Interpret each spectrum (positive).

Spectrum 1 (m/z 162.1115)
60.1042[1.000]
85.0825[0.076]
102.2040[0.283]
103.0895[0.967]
Ion formula probably C7H16NO3+. This scan alone may not settle the call. Some main peaks are unassigned, so the spectrum may be mixed. Retention 112 s.

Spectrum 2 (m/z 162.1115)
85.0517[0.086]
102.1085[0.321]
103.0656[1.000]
Ion formula probably C7H16NO3+. This scan alone may not settle the call. Some main peaks are unassigned, so the spectrum may be mixed. Retention 112 s.

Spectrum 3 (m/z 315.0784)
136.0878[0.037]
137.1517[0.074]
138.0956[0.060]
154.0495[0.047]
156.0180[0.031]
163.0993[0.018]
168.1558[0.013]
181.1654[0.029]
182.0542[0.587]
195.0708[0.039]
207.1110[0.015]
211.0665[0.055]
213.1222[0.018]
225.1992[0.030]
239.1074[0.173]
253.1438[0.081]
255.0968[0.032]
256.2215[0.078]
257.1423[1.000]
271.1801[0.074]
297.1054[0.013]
Ion formula probably C10H16N2NaO8+. This scan alone may not settle the call. Some main peaks are unassigned, so the spectrum may be mixed. Retention 112 s.

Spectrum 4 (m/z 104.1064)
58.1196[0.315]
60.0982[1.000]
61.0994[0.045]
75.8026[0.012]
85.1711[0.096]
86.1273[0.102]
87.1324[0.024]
Ion formula probably C5H14NO+. This scan alone may not settle the call. Some main peaks are unassigned, so the spectrum may be mixed. Retention 112 s.

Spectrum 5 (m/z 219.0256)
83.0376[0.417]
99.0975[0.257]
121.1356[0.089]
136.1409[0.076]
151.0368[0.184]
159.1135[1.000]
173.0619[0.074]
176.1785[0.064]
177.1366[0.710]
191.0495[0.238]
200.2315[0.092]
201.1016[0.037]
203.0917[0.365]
Likely inorganic or metal-containing ion. This scan alone may not settle the call. Retention 114 s.

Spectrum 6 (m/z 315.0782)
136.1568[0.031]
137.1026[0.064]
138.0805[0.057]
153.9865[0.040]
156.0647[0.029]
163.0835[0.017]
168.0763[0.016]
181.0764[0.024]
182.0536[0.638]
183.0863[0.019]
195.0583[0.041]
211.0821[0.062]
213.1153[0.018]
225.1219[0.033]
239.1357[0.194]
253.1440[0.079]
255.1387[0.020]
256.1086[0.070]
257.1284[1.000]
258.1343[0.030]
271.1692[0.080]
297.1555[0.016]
Ion formula probably C10H16N2NaO8+. This scan alone may not settle the call. Some main peaks are unassigned, so the spectrum may be mixed. Retention 152 s.

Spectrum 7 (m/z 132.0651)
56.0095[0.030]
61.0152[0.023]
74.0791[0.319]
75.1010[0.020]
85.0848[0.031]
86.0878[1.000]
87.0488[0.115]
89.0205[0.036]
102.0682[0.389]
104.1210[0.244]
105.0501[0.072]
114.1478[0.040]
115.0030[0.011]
Ion formula probably C5H10NO3+. This scan alone may not settle the call. Some main peaks are unassigned, so the spectrum may be mixed. Retention 179 s.

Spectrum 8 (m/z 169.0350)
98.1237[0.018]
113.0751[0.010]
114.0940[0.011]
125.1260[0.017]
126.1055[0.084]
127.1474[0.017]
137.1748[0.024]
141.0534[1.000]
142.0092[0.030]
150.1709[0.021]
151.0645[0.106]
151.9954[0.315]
Ion formula probably C5H5N4O3+. This scan alone may not settle the call. Some main peaks are unassigned, so the spectrum may be mixed. Retention 180 s.

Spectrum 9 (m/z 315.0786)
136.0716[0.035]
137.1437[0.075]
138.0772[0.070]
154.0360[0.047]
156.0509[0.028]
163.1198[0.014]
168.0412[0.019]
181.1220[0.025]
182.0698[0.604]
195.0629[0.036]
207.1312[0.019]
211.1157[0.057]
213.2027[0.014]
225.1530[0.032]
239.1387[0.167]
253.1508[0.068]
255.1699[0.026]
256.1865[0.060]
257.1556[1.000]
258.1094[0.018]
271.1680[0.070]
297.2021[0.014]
Ion formula probably C10H16N2NaO8+. This scan alone may not settle the call. Some main peaks are unassigned, so the spectrum may be mixed. Retention 201 s.

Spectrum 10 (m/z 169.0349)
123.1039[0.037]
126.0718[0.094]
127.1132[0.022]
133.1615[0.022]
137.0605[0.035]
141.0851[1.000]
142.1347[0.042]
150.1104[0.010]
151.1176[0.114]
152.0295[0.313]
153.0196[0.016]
Ion formula probably C5H5N4O3+. This scan alone may not settle the call. Some main peaks are unassigned, so the spectrum may be mixed. Retention 211 s.

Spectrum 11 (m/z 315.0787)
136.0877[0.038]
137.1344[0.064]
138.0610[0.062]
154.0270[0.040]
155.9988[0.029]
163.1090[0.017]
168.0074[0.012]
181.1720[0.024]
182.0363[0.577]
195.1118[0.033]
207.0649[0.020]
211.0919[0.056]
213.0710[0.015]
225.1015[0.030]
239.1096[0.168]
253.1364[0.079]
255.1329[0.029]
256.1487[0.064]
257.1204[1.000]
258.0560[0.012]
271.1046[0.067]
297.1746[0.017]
Ion formula probably C10H16N2NaO8+. This scan alone may not settle the call. Some main peaks are unassigned, so the spectrum may be mixed. Retention 237 s.

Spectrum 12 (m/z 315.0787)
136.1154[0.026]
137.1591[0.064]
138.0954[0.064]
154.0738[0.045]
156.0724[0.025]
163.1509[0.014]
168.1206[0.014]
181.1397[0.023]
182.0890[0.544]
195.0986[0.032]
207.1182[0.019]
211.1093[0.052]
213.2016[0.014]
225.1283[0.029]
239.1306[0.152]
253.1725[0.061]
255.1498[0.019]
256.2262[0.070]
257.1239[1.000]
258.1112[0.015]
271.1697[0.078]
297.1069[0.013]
Ion formula probably C10H16N2NaO8+. This scan alone may not settle the call. Some main peaks are unassigned, so the spectrum may be mixed. Retention 264 s.

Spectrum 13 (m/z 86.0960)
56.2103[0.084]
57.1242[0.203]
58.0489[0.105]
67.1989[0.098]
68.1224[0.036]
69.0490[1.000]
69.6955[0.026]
Ion formula probably C5H12N+. This scan alone may not settle the call. Some main peaks are unassigned, so the spectrum may be mixed. Retention 273 s.

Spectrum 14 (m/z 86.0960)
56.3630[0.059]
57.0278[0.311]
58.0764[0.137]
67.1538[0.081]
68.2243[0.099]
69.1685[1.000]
Ion formula probably C5H12N+. This scan alone may not settle the call. Some main peaks are unassigned, so the spectrum may be mixed. Retention 276 s.

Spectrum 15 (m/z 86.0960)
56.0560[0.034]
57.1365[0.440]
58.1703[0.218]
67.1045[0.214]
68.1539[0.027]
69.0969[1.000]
Ion formula probably C5H12N+. This scan alone may not settle the call. Some main peaks are unassigned, so the spectrum may be mixed. Retention 277 s.

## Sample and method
Source: Homo sapiens
Acquired on: LTQ Orbitrap Velos (Thermo Scientific)
Sample metadata: material: maternal plasma
Project: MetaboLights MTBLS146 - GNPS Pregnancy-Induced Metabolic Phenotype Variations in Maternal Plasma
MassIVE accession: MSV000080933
